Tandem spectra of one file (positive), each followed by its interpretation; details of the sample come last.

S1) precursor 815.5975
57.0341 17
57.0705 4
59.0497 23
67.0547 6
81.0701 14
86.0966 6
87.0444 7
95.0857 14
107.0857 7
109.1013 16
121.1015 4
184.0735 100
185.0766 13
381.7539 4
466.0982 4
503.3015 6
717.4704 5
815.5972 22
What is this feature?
Fragments with one fitting formula: 109.1013 C8H13+, 107.0857 C8H11+, 95.0857 C7H11+, 87.0444 C4H7O2+, 81.0701 C6H9+, 67.0547 C5H7+, 59.0497 C3H7O+, 57.0341 C3H5O+. Elutes at 7.5 min.

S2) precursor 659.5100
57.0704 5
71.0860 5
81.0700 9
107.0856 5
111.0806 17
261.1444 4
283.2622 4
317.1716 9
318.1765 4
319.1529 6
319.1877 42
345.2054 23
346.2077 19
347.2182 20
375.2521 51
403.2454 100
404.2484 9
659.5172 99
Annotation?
Fragments with one fitting formula: 111.0806 C7H11O+, 107.0856 C8H11+, 81.0700 C6H9+, 57.0704 C4H9+. Elutes at 7.3 min.

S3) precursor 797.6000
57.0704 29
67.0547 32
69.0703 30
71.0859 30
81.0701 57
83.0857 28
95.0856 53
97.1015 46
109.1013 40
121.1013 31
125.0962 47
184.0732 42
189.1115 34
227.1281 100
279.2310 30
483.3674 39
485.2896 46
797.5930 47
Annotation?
Fragments with one fitting formula: 109.1013 C8H13+, 97.1015 C7H13+, 95.0856 C7H11+, 81.0701 C6H9+, 71.0859 C5H11+, 69.0703 C5H9+, 67.0547 C5H7+, 57.0704 C4H9+. Elutes at 7.5 min.

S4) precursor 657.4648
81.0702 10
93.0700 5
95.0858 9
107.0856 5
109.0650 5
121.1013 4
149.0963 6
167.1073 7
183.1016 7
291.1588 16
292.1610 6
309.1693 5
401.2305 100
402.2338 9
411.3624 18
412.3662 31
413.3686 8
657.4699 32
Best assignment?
Fragments with one fitting formula: 149.0963 C10H13O+, 109.0650 C7H9O+, 95.0858 C7H11+, 81.0702 C6H9+. Elutes at 6.6 min.

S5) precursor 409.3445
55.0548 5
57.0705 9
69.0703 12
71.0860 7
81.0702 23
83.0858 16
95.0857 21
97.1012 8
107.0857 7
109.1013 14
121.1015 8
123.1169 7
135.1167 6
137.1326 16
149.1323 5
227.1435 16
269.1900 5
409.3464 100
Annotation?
Ion formula C29H45O+; adduct and structure open. Likely class: Steroids and steroid derivatives. This scan alone may not settle the call. (p = 0.91). Elutes at 7.1 min.
Ranked candidates: 0.07 CCC(C=CC(C)C1CCC2C3CC(=O)C4=CC=CCC4(C)C3CCC12C)C(C)C as [M+H]+ | 0.05 CCC(C=CC(C)C1CCC2C3C(=O)C=C4C=CCCC4(C)C3CCC12C)C(C)C as [M+H]+ | 0.03 CCC(C=CC(C)C1CCC2C3C=CC4(OO)CC(O)CCC4(C)C3CCC12C)C(C)C as [M+H-2H2O]+ | 0.85 not listed

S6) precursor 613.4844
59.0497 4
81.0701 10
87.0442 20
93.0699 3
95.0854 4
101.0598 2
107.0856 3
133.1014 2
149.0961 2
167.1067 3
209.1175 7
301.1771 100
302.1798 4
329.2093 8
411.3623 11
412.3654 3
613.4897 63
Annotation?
Fragments with one fitting formula: 87.0442 C4H7O2+, 81.0701 C6H9+. Elutes at 7.3 min.

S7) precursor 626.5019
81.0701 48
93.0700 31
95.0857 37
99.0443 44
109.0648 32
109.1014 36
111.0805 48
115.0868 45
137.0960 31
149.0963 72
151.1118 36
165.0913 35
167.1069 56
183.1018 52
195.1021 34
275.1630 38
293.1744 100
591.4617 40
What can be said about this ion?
Assigned ions: 293.1744 C17H25O4+, 167.1069 C10H15O2+, 149.0963 C10H13O+. Best ion formula, uncertain: C36H68NO7+. (p = 0.67). Elutes at 6.5 min.

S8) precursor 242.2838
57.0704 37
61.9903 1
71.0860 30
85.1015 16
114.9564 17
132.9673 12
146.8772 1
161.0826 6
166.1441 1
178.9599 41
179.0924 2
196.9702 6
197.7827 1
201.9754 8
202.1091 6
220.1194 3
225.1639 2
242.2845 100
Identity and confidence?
Ion formula C16H36N+; adduct and structure open. Elutes at 7.1 min.

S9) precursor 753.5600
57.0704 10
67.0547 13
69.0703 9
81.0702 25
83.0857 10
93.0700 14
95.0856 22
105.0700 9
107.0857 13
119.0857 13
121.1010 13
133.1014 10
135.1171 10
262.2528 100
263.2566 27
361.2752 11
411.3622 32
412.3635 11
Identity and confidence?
Fragments with one fitting formula: 119.0857 C9H11+, 107.0857 C8H11+, 95.0856 C7H11+, 93.0700 C7H9+, 83.0857 C6H11+, 81.0702 C6H9+, 67.0547 C5H7+, 57.0704 C4H9+. Elutes at 7.5 min.

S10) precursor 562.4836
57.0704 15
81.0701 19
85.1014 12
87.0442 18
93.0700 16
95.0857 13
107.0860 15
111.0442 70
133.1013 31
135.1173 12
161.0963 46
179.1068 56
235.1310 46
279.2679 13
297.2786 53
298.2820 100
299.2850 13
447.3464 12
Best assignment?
Fragments with one fitting formula: 111.0442 C6H7O2+, 107.0860 C8H11+, 95.0857 C7H11+, 93.0700 C7H9+, 87.0442 C4H7O2+, 85.1014 C6H13+, 81.0701 C6H9+, 57.0704 C4H9+. Elutes at 7.3 min.

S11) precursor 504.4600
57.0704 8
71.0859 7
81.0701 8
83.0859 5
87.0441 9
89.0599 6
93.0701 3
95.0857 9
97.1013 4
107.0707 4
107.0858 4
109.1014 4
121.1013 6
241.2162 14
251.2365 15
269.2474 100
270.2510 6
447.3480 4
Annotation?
Fragments with one fitting formula: 95.0857 C7H11+, 89.0599 C4H9O2+, 87.0441 C4H7O2+, 81.0701 C6H9+, 71.0859 C5H11+, 57.0704 C4H9+. Candidate ion formulas, none certain: C29H62NO5+ (92% of fragment height). Elutes at 6.3 min.

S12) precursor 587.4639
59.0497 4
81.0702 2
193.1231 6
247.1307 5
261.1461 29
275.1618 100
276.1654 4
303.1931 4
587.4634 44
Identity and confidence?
Candidate ion formulas, none certain: C35H64NaO5+ (91% of fragment height). Elutes at 7.2 min.

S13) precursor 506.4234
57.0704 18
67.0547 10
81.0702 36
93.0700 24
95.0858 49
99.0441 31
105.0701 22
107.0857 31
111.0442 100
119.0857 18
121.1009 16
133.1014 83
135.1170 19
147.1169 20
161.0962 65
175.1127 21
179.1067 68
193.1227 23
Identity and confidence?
Main product ions: 179.1067 C11H15O2+, 161.0962 C11H13O+, 111.0442 C6H7O2+, 107.0857 C8H11+, 95.0858 C7H11+, 81.0702 C6H9+. Best ion formula, uncertain: C31H56NO4+. (p = 0.77). Elutes at 6.4 min.

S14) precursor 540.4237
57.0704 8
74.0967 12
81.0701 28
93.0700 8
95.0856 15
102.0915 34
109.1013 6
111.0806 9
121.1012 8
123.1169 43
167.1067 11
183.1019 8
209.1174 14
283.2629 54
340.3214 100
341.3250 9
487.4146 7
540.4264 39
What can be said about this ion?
Assigned ions: 340.3214 C21H42NO2+, 283.2629 C18H35O2+. Likely formula C31H57NO6 ([M+H]+, ion C31H58NO6+). (p = 0.79). Elutes at 6.0 min.
Ranked candidates for C31H57NO6 [M+H]+: 0.18 CCCCCCCCCCCCCCCC(=O)OCCN1C(C)(C)CC(OC(=O)CCC(=O)O)CC1(C)C (in silico) | 0.82 not listed

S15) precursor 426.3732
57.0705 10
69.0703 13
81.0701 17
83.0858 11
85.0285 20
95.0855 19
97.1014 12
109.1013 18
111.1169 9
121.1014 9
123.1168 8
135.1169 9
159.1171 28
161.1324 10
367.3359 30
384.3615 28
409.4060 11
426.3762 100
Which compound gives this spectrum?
Neutral losses: C2H2O to 384.3615. Best ion formula, uncertain: C29H48NO+. This scan alone may not settle the call. (p = 0.75). Elutes at 6.7 min.

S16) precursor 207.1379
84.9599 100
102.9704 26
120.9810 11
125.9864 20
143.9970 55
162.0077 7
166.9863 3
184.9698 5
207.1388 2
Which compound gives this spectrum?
Best ion formula, uncertain: C13H19O2+. This ion alone may not settle the call. Some main peaks are unassigned, so the spectrum may be mixed. Elutes at 8.2 min.

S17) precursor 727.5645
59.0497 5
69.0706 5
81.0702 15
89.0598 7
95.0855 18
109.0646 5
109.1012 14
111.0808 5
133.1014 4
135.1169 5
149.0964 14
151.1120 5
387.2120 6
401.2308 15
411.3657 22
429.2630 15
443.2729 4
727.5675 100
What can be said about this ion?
Fragments with one fitting formula: 151.1120 C10H15O+, 149.0964 C10H13O+, 109.1012 C8H13+, 95.0855 C7H11+, 89.0598 C4H9O2+, 81.0702 C6H9+, 69.0706 C5H9+, 59.0497 C3H7O+. Elutes at 7.6 min.

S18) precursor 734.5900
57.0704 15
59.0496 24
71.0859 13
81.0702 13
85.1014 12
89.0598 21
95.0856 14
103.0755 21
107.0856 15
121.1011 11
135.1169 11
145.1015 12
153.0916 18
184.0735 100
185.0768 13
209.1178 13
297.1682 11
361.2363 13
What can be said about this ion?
Fragments with one fitting formula: 145.1015 C11H13+, 107.0856 C8H11+, 95.0856 C7H11+, 89.0598 C4H9O2+, 81.0702 C6H9+, 71.0859 C5H11+, 59.0496 C3H7O+, 57.0704 C4H9+. Elutes at 7.6 min.

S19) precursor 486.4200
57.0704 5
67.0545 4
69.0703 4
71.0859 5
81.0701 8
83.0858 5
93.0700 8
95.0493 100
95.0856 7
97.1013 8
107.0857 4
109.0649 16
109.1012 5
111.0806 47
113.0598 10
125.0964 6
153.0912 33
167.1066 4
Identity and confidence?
Fragments with one fitting formula: 109.1012 C8H13+, 109.0649 C7H9O+, 97.1013 C7H13+, 95.0856 C7H11+, 95.0493 C6H7O+, 93.0700 C7H9+, 81.0701 C6H9+, 71.0859 C5H11+. Elutes at 6.2 min.

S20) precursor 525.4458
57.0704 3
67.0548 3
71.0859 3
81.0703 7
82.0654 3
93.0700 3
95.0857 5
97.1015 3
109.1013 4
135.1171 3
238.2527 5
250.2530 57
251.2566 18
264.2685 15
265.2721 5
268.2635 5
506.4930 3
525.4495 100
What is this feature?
Fragments with one fitting formula: 109.1013 C8H13+, 95.0857 C7H11+, 93.0700 C7H9+, 82.0654 C5H8N+, 81.0703 C6H9+. Elutes at 7.3 min.

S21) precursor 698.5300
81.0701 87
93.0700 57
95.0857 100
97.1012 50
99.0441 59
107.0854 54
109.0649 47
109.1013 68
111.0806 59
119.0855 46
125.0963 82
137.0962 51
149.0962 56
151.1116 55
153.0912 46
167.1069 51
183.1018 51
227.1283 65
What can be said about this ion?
Fragments with one fitting formula: 111.0806 C7H11O+, 109.1013 C8H13+, 109.0649 C7H9O+, 107.0854 C8H11+, 97.1012 C7H13+, 95.0857 C7H11+, 93.0700 C7H9+, 81.0701 C6H9+. Elutes at 6.1 min.

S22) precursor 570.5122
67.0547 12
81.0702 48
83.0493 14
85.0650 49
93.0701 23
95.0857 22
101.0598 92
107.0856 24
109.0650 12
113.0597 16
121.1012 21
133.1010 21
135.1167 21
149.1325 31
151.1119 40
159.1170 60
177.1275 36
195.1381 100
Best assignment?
Best ion formula, uncertain: C34H68NO5+. This scan alone may not settle the call. (p = 0.68). Elutes at 7.5 min.

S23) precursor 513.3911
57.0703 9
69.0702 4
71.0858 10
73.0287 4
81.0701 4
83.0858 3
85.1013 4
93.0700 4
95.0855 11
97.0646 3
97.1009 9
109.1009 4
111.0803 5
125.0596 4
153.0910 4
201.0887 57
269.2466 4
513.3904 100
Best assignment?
Likely formula C31H54O4 ([M+Na]+, ion C31H54NaO4+). This ion alone may not settle the call. (p = 0.73). Elutes at 6.8 min.

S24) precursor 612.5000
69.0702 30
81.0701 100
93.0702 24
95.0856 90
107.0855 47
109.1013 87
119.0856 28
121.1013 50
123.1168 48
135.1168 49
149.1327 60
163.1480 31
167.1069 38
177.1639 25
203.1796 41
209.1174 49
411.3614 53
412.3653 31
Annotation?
Candidate ion formulas, none certain: C39H66NO4+ (96% of fragment height). The first would be C39H62O4 as [M+NH4]+. Under C39H66NO4+: fragments: 411.3614 C29H47O+, 209.1174 C12H17O3+, 149.1327 C11H17+, 109.1013 C8H13+, 95.0856 C7H11+, 81.0701 C6H9+. Elutes at 7.5 min.

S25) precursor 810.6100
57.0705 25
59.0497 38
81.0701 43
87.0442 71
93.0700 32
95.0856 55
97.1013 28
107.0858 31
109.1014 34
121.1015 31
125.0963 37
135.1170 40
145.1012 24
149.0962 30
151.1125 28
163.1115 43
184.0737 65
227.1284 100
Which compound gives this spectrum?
Fragments with one fitting formula: 151.1125 C10H15O+, 109.1014 C8H13+, 107.0858 C8H11+, 95.0856 C7H11+, 93.0700 C7H9+, 87.0442 C4H7O2+, 81.0701 C6H9+, 59.0497 C3H7O+. Elutes at 7.0 min.

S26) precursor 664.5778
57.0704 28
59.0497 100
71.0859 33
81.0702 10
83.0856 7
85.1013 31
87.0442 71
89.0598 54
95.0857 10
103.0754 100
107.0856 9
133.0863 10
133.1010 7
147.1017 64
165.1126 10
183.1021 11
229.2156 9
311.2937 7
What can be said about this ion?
Fragments with one fitting formula: 95.0857 C7H11+, 89.0598 C4H9O2+, 87.0442 C4H7O2+, 85.1013 C6H13+, 81.0702 C6H9+, 71.0859 C5H11+, 59.0497 C3H7O+, 57.0704 C4H9+. Elutes at 7.6 min.

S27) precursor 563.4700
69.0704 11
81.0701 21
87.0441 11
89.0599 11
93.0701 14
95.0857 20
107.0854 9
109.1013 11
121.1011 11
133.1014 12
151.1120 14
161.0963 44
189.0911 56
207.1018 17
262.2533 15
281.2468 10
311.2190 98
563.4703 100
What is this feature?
Fragments with one fitting formula: 151.1120 C10H15O+, 109.1013 C8H13+, 95.0857 C7H11+, 93.0701 C7H9+, 89.0599 C4H9O2+, 87.0441 C4H7O2+, 81.0701 C6H9+, 69.0704 C5H9+. Elutes at 6.8 min.

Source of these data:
Organism: Homo sapiens
MS platform: Q Exactive
This injection: clinical group: healthy; material: oral cavity; extract: ethanol-water (9:1); method: C18 positive ESI, Q Exactive
Dataset: Amerindians UrbanizationGradient
